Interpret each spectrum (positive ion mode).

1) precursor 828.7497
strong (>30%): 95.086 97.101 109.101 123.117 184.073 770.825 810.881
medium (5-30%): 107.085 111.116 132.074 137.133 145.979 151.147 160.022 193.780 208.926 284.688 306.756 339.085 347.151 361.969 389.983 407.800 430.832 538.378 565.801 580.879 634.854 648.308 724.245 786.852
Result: Low-mass fragments fit 151.147 C11H19+, 137.133 C10H17+, 123.117 C9H15+, 111.116 C8H15+, 109.101 C8H13+, 107.085 C8H11+, 97.101 C7H13+, 95.086 C7H11+. No confident formula. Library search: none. Elutes at 4426 s.

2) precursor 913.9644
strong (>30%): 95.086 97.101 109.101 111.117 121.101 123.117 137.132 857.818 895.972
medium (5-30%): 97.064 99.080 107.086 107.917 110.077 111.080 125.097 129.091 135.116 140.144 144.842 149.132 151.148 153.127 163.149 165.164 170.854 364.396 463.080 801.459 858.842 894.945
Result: Low-mass fragments fit 137.132 C10H17+, 135.116 C10H15+, 123.117 C9H15+, 121.101 C9H13+, 111.117 C8H15+, 109.101 C8H13+, 97.101 C7H13+, 95.086 C7H11+. No confident formula. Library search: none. Elutes at 4427 s.

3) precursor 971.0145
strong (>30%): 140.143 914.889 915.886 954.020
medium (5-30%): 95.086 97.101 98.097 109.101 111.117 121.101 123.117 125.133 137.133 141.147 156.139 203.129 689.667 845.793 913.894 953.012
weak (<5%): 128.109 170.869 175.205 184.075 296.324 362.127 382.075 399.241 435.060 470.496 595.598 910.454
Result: Low-mass fragments fit 140.143 C9H18N+, 125.133 C9H17+, 123.117 C9H15+, 121.101 C9H13+, 111.117 C8H15+, 109.101 C8H13+, 97.101 C7H13+, 95.086 C7H11+. No confident formula. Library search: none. Elutes at 4427 s.

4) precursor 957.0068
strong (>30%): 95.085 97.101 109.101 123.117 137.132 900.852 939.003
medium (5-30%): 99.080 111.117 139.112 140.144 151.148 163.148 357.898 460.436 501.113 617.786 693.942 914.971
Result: Precursor loses H2O to 939.003. Low-mass fragments fit 163.148 C12H19+, 151.148 C11H19+, 137.132 C10H17+, 123.117 C9H15+, 111.117 C8H15+, 109.101 C8H13+, 97.101 C7H13+, 95.085 C7H11+. No confident formula. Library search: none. Elutes at 4430 s.

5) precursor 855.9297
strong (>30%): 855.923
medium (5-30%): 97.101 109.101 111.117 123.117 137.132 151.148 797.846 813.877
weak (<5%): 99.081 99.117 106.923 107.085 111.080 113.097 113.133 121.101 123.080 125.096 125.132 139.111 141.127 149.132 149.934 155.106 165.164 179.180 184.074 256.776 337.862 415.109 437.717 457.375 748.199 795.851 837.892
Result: Low-mass fragments fit 165.164 C12H21+, 151.148 C11H19+, 137.132 C10H17+, 125.132 C9H17+, 123.117 C9H15+, 111.117 C8H15+, 109.101 C8H13+, 97.101 C7H13+. No confident formula. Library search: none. Elutes at 4431 s.

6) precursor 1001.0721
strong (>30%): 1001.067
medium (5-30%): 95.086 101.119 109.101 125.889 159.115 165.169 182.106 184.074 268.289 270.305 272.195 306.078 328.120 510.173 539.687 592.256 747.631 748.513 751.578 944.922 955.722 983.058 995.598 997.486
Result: Low-mass fragments fit 109.101 C8H13+, 95.086 C7H11+. No confident formula. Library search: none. Elutes at 4434 s.

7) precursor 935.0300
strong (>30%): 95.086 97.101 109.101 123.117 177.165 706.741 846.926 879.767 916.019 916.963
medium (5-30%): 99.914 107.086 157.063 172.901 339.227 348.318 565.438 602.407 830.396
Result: Low-mass fragments fit 123.117 C9H15+, 109.101 C8H13+, 107.086 C8H11+, 97.101 C7H13+, 95.086 C7H11+. No confident formula. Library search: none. Elutes at 4437 s.

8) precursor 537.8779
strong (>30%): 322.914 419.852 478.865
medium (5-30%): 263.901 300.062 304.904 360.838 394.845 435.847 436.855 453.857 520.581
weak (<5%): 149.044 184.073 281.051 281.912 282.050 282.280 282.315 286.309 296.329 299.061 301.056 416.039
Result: Likely inorganic or metal-containing ion. Elutes at 4440 s.

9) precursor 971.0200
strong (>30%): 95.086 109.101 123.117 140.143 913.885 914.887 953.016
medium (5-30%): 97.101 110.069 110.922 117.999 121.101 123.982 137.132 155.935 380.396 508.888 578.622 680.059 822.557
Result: Precursor loses H2O to 953.016. Low-mass fragments fit 140.143 C9H18N+, 137.132 C10H17+, 123.117 C9H15+, 121.101 C9H13+, 109.101 C8H13+, 97.101 C7H13+, 95.086 C7H11+. No confident formula. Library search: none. Elutes at 4441 s.

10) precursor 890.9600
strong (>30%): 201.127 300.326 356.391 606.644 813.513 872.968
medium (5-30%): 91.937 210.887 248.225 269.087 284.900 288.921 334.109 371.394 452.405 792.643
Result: Fragments: 356.391 C23H50NO+, 300.326 C19H42NO+. Tentative composition C60H124NO2+. Elutes at 4445 s.

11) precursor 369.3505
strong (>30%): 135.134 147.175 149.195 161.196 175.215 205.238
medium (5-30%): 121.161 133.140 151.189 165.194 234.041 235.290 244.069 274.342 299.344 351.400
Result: Ion formula C27H45+; adduct and structure open. A better scan would help confirm this. Some main peaks are unassigned, so the spectrum may be mixed. Elutes at 4449 s.

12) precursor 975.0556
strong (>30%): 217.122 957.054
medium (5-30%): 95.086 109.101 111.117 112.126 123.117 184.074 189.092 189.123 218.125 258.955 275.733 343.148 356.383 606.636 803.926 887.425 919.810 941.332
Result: Low-mass fragments fit 123.117 C9H15+, 111.117 C8H15+, 109.101 C8H13+, 95.086 C7H11+. No confident formula. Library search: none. Elutes at 4451 s.

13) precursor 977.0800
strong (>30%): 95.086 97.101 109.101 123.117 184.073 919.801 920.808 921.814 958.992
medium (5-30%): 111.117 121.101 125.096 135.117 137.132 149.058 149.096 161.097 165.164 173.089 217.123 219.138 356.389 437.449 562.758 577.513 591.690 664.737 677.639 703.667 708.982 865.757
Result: Low-mass fragments fit 165.164 C12H21+, 135.117 C10H15+, 123.117 C9H15+, 121.101 C9H13+, 111.117 C8H15+, 109.101 C8H13+, 97.101 C7H13+, 95.086 C7H11+. No confident formula. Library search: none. Elutes at 4452 s.

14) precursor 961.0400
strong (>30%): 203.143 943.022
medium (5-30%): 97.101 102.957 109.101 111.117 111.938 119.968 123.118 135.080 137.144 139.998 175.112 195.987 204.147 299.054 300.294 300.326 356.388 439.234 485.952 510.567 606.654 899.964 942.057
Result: Low-mass fragments fit 123.118 C9H15+, 111.117 C8H15+, 109.101 C8H13+, 97.101 C7H13+. No confident formula. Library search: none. Elutes at 4457 s.

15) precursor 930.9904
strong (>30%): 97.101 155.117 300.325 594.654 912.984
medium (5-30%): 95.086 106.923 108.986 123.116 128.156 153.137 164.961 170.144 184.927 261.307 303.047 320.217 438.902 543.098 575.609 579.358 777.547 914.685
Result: Precursor loses H2O to 912.984. Low-mass fragments fit 97.101 C7H13+, 95.086 C7H11+. No confident formula. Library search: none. Elutes at 4459 s.

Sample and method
Organism: Homo sapiens
MS platform: LTQ Orbitrap Velos
Treatment: mock infection
Time: 12 h
Method: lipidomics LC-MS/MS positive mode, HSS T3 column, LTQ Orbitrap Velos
Material: primary human airway epithelial cells
Dataset: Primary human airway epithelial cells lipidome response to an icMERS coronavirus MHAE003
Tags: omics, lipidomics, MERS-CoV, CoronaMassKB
